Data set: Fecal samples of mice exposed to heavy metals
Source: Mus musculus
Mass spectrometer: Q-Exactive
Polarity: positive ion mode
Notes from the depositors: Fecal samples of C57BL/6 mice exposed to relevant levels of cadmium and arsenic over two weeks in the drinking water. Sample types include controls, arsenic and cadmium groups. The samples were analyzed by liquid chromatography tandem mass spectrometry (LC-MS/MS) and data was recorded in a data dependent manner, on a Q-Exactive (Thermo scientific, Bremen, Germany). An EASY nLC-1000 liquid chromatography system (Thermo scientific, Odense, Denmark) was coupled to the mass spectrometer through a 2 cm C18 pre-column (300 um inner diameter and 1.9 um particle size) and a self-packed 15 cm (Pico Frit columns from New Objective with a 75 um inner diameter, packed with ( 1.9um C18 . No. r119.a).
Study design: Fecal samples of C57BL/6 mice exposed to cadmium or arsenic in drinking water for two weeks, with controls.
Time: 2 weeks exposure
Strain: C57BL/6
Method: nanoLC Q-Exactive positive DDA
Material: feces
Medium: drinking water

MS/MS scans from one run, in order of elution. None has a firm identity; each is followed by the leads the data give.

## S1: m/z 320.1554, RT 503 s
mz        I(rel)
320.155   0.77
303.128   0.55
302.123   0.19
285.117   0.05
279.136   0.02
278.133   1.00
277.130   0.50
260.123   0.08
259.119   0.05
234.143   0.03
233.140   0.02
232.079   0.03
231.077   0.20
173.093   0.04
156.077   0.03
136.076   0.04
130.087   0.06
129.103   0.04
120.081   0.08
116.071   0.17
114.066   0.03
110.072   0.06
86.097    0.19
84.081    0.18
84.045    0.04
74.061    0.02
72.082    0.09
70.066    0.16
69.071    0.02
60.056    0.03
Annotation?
Low-mass fragments fit 120.081 C8H10N+, 116.071 C5H10NO2+, 86.097 C5H12N+, 84.081 C5H10N+, 72.082 C4H10N+, 70.066 C4H8N+.

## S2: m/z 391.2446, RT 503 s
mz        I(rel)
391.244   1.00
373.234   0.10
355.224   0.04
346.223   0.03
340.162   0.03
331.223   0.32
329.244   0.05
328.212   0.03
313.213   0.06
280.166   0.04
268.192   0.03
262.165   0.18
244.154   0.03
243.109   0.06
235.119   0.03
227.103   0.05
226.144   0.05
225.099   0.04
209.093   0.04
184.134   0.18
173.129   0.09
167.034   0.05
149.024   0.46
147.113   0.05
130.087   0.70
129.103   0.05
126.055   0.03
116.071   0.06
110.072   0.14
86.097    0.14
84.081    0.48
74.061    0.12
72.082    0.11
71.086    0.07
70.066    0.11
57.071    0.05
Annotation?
Likely formula C18H34N2O7 ([M+H]+, ion C18H35N2O7+). This scan alone may not settle the call. (p = 0.87).
Peak formulas, by exact mass: 57.071 C4H9+ | 70.066 C4H8N+ | 71.086 C5H11+ | 72.082 C4H10N+ | 74.061 C3H8NO+ | 84.081 C5H10N+ | 86.097 C5H12N+ | 116.071 C5H10NO2+ | 126.055 C6H8NO2+ | 129.103 C6H13N2O+ | 130.087 C6H12NO2+ | 147.113 C6H15N2O2+ | 149.024 C8H5O3+ | 167.034 C8H7O4+ | 173.129 C8H17N2O2+ | 184.134 C10H18NO2+ | 209.093 C10H13N2O3+ | 225.099 C8H17O7+ | 226.144 C12H20NO3+ | 235.119 C10H19O6+ | 262.165 C12H24NO5+ | 268.192 C15H26NO3+ | 313.213 C16H29N2O4+ | 329.244 C17H33N2O4+ | 331.223 C16H31N2O5+ | 346.223 C17H32NO6+ | 355.224 C18H31N2O5+ | 373.234 C18H33N2O6+ | 391.244 C18H35N2O7+ (precursor)

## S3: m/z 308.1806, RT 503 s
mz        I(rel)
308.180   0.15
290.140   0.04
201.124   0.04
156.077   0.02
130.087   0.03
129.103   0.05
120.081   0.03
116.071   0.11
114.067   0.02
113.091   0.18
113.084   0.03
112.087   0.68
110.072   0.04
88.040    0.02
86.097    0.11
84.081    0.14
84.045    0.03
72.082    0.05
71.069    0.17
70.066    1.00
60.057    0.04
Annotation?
Low-mass fragments fit 116.071 C5H10NO2+, 112.087 C5H10N3+, 86.097 C5H12N+, 84.081 C5H10N+, 72.082 C4H10N+, 70.066 C4H8N+.

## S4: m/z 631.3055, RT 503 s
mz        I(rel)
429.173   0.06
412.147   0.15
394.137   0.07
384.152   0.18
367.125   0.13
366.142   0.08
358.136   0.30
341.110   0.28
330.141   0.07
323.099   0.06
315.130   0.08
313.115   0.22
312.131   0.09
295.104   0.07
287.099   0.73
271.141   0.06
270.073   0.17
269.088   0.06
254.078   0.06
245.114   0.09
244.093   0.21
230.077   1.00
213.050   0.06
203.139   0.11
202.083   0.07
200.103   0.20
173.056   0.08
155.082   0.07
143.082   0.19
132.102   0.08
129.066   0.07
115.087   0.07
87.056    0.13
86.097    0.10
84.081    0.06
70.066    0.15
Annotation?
Likely formula C25H42N8O11 ([M+H]+, ion C25H43N8O11+). (p = 0.77).
Peak formulas, by exact mass: 70.066 C4H8N+ | 84.081 C5H10N+ | 86.097 C5H12N+ | 87.056 C3H7N2O+ | 115.087 C5H11N2O+ | 129.066 C5H9N2O2+ | 132.102 C6H14NO2+ | 143.082 C6H11N2O2+ | 155.082 C7H11N2O2+ | 173.056 C6H9N2O4+ | 200.103 C8H14N3O3+ | 202.083 C7H12N3O4+ | 203.139 C9H19N2O3+ | 230.077 C8H12N3O5+ | 244.093 C9H14N3O5+ | 245.114 C10H17N2O5+ | 254.078 C10H12N3O5+ | 270.073 C10H12N3O6+ | 429.173 C16H25N6O8+

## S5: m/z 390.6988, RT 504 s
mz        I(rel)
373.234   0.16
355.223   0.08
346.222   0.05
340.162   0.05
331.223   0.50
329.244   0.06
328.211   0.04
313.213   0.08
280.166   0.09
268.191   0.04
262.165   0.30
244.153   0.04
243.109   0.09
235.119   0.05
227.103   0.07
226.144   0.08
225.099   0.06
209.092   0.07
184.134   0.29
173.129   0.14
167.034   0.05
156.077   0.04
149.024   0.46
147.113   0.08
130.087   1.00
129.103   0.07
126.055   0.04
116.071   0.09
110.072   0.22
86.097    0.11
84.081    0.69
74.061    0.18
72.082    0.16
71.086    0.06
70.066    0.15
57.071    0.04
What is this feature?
Low-mass fragments fit 147.113 C6H15N2O2+, 116.071 C5H10NO2+, 86.097 C5H12N+, 84.081 C5H10N+, 74.061 C3H8NO+, 72.082 C4H10N+, 71.086 C5H11+, 70.066 C4H8N+.

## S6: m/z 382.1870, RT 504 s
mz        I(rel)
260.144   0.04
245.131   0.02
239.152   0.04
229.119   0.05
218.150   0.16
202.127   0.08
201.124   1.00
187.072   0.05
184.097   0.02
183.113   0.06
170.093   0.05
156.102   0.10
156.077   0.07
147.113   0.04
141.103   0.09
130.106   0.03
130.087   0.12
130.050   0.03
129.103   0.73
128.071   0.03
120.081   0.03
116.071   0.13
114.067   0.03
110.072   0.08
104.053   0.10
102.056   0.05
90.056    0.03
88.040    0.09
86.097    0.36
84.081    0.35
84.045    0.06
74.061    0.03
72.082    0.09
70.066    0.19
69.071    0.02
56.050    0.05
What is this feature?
Low-mass fragments fit 156.077 C6H10N3O2+, 116.071 C5H10NO2+, 88.040 C3H6NO2+, 86.097 C5H12N+, 84.081 C5H10N+, 84.045 C4H6NO+, 72.082 C4H10N+, 70.066 C4H8N+, 56.050 C3H6N+. Ranked ion formulas (unconfirmed): C20H24N5O3+ 0.12.

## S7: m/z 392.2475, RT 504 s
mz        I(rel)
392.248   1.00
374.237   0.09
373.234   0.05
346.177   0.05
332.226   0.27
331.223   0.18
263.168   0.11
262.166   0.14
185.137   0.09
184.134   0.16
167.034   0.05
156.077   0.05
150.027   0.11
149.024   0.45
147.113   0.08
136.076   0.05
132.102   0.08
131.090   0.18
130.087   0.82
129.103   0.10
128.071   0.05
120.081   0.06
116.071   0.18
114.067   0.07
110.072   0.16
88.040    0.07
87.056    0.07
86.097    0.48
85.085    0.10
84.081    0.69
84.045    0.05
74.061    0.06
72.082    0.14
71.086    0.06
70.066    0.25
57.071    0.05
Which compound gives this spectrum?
Tentative composition C18H35N2O7+. What was isolated is the M+1 isotope of that ion. (p = 0.54)

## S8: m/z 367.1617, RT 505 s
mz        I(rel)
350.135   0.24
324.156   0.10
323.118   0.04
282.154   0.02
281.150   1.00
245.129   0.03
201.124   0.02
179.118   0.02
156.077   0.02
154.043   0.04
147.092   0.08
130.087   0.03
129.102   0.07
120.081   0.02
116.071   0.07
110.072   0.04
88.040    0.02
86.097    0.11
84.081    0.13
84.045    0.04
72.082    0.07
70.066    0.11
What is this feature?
Tentative composition C16H23N4O6+. (p = 0.81).
Peak formulas, by exact mass: 70.066 C4H8N+ | 72.082 C4H10N+ | 84.081 C5H10N+ | 86.097 C5H12N+ | 110.072 C5H8N3+ | 116.071 C5H10NO2+ | 129.102 C6H13N2O+ | 147.092 C9H11N2+ | 281.150 C14H21N2O4+ | 324.156 C15H22N3O5+ | 350.135 C16H20N3O6+
